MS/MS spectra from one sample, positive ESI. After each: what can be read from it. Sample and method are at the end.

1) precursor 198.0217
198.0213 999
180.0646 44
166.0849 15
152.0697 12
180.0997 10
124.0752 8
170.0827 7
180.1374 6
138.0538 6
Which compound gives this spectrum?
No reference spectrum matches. Formula: undetermined. Retention 2.2 min.

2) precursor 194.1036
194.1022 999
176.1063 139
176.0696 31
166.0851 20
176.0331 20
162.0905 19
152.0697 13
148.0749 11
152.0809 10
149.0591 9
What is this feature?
Ion formula probably C8H12N5O+. Retention 2.0 min.

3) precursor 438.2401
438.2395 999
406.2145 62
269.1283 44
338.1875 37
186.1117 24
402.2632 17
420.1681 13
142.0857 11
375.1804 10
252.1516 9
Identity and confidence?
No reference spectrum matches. Formula: undetermined. Mass differences fit HCl to 402.2632. By mass alone: 142.0857 C7H12NO2+. Retention 5.7 min.

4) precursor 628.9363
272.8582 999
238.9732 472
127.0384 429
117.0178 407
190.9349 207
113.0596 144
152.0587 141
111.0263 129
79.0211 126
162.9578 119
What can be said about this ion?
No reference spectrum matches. Formula: undetermined. By mass alone: 127.0384 C6H7O3+, 117.0178 C4H5O4+, 113.0596 C6H9O2+. Retention 5.4 min.

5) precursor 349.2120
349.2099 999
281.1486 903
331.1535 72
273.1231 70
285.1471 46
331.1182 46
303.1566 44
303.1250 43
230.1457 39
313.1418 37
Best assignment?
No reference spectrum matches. Formula candidates: C19H29N2O4+ (score 0.22, explains 40%). Mass differences fit C5H8 to 281.1486. Retention 4.5 min.

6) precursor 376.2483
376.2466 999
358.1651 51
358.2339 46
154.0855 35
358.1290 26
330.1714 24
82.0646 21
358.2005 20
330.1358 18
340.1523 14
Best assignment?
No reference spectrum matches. Formula: undetermined. By mass alone: 154.0855 C8H12NO2+, 82.0646 C5H8N+. Retention 4.8 min.

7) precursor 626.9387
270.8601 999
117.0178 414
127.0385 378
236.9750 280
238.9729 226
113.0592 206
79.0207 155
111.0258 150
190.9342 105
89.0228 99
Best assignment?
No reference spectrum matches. Formula: undetermined. By mass alone: 127.0385 C6H7O3+, 117.0178 C4H5O4+, 113.0592 C6H9O2+, 89.0228 C3H5O3+. Retention 5.4 min.

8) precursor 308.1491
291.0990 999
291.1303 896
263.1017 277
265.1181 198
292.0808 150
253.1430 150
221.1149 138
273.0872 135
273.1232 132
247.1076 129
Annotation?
Likely metal adduct ion. Estimated probability 0.72. Retention 1.8 min.

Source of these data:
Source given for the study: environmental samples
MS platform: LTQ Orbitrap Elite
Extract: PPL solid-phase extraction
Method: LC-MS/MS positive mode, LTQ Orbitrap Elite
Latitude and longitude as deposited: 32.87 N, 117.26 W
Material: seawater or river water
Setting: pier ocean water
Dataset: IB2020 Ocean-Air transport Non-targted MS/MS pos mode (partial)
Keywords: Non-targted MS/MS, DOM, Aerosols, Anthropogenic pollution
